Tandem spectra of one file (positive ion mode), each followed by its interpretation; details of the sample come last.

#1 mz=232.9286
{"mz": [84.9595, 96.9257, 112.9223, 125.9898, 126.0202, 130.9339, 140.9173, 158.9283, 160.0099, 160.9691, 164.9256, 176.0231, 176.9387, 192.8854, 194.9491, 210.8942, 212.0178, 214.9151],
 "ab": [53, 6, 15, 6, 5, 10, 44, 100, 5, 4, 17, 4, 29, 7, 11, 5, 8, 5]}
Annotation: Reads as inorganic or metal-containing ion. Eluted at 0.2 min.

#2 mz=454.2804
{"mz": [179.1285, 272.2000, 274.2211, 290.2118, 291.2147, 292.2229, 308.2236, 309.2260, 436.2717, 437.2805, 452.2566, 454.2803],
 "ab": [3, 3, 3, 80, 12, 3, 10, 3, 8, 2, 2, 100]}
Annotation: Assigned ions: 436.2717 C24H38NO6+, 308.2236 C18H30NO3+, 290.2118 C18H28NO2+. Likely formula C24H39NO7 ([M+H]+, ion C24H40NO7+). Eluted at 4.5 min.

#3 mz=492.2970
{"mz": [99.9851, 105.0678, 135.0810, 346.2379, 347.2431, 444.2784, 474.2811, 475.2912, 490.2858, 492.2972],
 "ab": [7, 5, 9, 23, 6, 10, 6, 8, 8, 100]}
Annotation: Best ion formula, uncertain: C27H42NO7+. This scan alone may not settle the call. Eluted at 4.8 min.

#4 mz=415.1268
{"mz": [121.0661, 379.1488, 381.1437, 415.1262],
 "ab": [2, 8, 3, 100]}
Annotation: Best ion formula, uncertain: C25H25ClNaS+. This scan alone may not settle the call. Eluted at 4.5 min.

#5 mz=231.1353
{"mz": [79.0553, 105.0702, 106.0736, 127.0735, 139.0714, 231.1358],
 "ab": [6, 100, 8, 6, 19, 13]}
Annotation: Tentatively 2-N-[(2-methylphenyl)methyl]-1,3,5-triazine-2,4,6-triamine, Cc1ccccc1CNc1nc(N)nc(N)n1 (C11H14N6, [M+H]+). Eluted at 3.4 min.
Ranked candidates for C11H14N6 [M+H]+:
- 2-N-[(2-methylphenyl)methyl]-1,3,5-triazine-2,4,6-triamine, Cc1ccccc1CNc1nc(N)nc(N)n1 0.51
- 2-N-[(4-methylphenyl)methyl]-1,3,5-triazine-2,4,6-triamine, Cc1ccc(CNc2nc(N)nc(N)n2)cc1 0.04
- not listed 0.45

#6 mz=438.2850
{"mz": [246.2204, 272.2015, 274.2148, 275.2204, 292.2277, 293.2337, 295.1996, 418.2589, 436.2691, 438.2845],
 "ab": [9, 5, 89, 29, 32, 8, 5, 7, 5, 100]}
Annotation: Main product ions: 292.2277 C18H30NO2+, 272.2015 C18H26NO+. Best ion formula, uncertain: C24H40NO6+. Eluted at 4.7 min.

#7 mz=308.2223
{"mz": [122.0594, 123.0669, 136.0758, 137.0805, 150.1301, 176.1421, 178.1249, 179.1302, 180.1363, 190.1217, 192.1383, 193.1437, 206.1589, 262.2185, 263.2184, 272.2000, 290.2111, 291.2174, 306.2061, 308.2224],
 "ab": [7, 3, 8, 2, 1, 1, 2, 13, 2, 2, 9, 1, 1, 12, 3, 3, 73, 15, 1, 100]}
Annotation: Likely formula C18H29NO3 ([M+H]+, ion C18H30NO3+). This scan alone may not settle the call. Eluted at 4.7 min.
Ranked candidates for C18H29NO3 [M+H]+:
- 1-hydroxy-12-(5-hydroxy-6-methylpyridin-2-yl)dodecan-6-one, Cc1nc(CCCCCCC(=O)CCCCCO)ccc1O 0.05
- 12-(4-hydroxyanilino)dodecanoic acid, O=C(O)CCCCCCCCCCCNc1ccc(O)cc1 0.03
- O=C(O)CC1(CN2CC3(CCCCC3)CC2=O)CCCCC1 0.03
- not listed 0.89

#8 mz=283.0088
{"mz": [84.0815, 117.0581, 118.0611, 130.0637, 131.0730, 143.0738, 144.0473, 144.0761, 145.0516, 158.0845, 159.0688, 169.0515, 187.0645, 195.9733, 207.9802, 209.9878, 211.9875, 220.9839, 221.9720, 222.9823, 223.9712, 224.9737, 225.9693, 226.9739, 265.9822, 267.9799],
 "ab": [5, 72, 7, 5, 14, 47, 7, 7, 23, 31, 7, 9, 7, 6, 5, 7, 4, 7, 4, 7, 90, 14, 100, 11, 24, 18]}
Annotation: Assigned ions: 265.9822 C11H9BrNO2+, 223.9712 C9H7BrNO+, 84.0815 C5H10N+. Likely formula C11H11BrN2O2 ([M+H]+, ion C11H12BrN2O2+). Eluted at 3.4 min.
Ranked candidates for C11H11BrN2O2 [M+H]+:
- 5-Bromo-tryptophan, NC(Cc1c[nH]c2ccc(Br)cc12)C(=O)O 0.46
- 2-amino-3-(6-bromo-1H-indol-3-yl)propanoic acid, NC(Cc1c[nH]c2cc(Br)ccc12)C(=O)O 0.16
- not listed 0.38

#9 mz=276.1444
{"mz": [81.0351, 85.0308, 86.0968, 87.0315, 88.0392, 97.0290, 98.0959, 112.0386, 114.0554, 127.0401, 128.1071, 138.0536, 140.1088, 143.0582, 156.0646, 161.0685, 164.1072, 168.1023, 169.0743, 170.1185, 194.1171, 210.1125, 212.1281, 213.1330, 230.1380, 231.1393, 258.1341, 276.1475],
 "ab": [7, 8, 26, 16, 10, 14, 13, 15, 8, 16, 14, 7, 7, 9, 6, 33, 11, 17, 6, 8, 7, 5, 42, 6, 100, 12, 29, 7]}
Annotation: Main product ions: 258.1341 C12H20NO5+, 212.1281 C11H18NO3+, 86.0968 C5H12N+. Composition C12H22NO6+; not identified further. Eluted at 0.4 min.
Ranked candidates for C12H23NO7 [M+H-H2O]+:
- CC(C)CC(NCC(=O)C(O)C(O)C(O)CO)C(=O)O 0.18
- CC(C)CC(NC(C=O)C(O)C(O)C(O)CO)C(=O)O 0.16
- not listed 0.66

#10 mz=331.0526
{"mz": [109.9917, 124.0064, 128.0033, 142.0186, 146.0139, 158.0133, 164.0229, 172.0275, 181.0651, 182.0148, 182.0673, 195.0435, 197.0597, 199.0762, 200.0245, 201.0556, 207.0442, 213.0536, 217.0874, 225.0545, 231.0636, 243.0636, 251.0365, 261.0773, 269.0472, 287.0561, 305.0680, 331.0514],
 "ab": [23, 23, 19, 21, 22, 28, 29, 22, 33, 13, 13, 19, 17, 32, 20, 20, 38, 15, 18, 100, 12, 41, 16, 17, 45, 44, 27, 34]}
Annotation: Likely calcium adduct ion: CaC12H19O6S+. This scan alone may not settle the call. Eluted at 0.3 min.

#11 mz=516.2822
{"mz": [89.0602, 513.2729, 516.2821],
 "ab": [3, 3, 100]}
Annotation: Tentatively CCCCCCCCCCCCOCCOCCOCCOC(=O)CC(C(=O)O)S(=O)(=O)O or a related isomer (C22H42O10S, [M+NH4]+). This scan alone may not settle the call. Eluted at 4.4 min.
Ranked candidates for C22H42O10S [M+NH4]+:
- CCCCCCCCCCCCOCCOCCOCCOC(=O)CC(C(=O)O)S(=O)(=O)O 0.59
- not listed 0.41

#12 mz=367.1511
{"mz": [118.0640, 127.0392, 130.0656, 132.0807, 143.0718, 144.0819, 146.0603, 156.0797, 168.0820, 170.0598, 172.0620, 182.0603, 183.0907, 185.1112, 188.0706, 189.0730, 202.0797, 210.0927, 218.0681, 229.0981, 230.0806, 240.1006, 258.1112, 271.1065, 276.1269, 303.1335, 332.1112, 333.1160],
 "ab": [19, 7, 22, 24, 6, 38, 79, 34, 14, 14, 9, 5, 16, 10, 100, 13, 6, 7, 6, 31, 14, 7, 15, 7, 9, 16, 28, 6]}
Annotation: [M+H]+ of C17H22N2O7, probably 1-beta-D-Glucopyranosyl-L-tryptophan, NC(Cc1cn(C2OC(CO)C(O)C(O)C2O)c2ccccc12)C(=O)O. Eluted at 0.9 min.
Ranked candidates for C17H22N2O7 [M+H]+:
- 1-beta-D-Glucopyranosyl-L-tryptophan, NC(Cc1cn(C2OC(CO)C(O)C(O)C2O)c2ccccc12)C(=O)O 0.70
- Tryptophan 2-C-mannoside, NC(Cc1c(C2OC(CO)C(O)C(O)C2O)[nH]c2ccccc12)C(=O)O 0.09
- not listed 0.21

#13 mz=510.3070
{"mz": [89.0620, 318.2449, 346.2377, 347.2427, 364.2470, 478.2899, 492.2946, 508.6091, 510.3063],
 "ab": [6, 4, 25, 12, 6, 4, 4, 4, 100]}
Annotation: Best ion formula, uncertain: C27H44NO8+. Eluted at 4.7 min.

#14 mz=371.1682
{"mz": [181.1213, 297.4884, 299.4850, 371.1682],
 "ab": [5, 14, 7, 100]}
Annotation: Best ion formula, uncertain: C16H28NaO8+. Another ion of the same compound would help confirm this. Eluted at 4.5 min.

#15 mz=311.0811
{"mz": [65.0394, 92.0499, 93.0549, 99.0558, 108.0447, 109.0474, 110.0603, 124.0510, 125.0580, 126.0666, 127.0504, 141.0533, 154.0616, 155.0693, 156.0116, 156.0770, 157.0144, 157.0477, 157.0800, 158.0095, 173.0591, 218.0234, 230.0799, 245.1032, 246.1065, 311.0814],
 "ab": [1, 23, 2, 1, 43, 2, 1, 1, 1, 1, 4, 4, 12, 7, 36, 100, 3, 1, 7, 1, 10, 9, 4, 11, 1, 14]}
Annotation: [M+H]+ of C12H14N4O4S, probably Sulfadimethoxine, COc1cc(NS(=O)(=O)c2ccc(N)cc2)nc(OC)n1. Eluted at 4.4 min.
Ranked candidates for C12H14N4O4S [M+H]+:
- Sulfadimethoxine, COc1cc(NS(=O)(=O)c2ccc(N)cc2)nc(OC)n1 0.79
- sulphamoprine, COc1cc(OC)nc(NS(=O)(=O)c2ccc(N)cc2)n1 0.09
- Sulfadoxine, COc1ncnc(NS(=O)(=O)c2ccc(N)cc2)c1OC 0.05
- not listed 0.07

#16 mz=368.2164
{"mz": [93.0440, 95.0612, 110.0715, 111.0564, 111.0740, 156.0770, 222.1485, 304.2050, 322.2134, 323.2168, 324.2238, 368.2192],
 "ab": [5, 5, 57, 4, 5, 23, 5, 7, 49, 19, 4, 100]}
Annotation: Low-mass fragments fit 156.0770 C6H10N3O2+, 110.0715 C5H8N3+. Eluted at 3.1 min.

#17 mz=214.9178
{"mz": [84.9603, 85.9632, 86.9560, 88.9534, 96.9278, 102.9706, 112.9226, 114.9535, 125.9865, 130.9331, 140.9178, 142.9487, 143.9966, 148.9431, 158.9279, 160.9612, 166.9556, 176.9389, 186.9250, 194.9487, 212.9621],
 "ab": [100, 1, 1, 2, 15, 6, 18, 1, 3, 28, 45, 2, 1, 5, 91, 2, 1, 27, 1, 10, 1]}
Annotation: Reads as inorganic or metal-containing ion. Eluted at 0.2 min.

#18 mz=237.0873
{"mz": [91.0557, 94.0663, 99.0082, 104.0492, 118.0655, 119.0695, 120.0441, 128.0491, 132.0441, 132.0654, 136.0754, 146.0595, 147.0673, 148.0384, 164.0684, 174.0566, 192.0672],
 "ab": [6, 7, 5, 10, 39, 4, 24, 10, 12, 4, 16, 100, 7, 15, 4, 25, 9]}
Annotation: [M+H]+ of C11H12N2O4: Formylkynurenine, NC(CC(=O)c1ccccc1NC=O)C(=O)O. This scan alone may not settle the call. Eluted at 0.6 min.
Ranked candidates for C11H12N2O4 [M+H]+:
- Formylkynurenine, NC(CC(=O)c1ccccc1NC=O)C(=O)O 0.91
- not listed 0.09

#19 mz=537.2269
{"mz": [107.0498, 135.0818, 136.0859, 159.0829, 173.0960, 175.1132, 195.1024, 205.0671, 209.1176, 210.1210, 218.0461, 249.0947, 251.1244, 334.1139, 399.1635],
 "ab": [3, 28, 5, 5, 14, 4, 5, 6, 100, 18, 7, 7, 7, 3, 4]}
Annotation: Fragment formulas: 249.0947 C14H17O2S+, 209.1176 C12H17O3+, 173.0960 C12H13O+. Likely formula C26H36N2O8S ([M+H]+, ion C26H37N2O8S+). Eluted at 4.4 min.
Ranked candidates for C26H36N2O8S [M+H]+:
- CC(C)(c1ccc(OCC(O)CO)cc1)c1ccc(OCC(O)CSCC(N)C(=O)NCC(=O)O)cc1 (in silico) 0.16
- not listed 0.84

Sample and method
Source: Homo sapiens
Acquired on: maXis
Preparation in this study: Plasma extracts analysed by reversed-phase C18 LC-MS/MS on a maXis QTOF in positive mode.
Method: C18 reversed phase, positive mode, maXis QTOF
Material: blood plasma
Study: ONR - Human-Plasma - QTOF
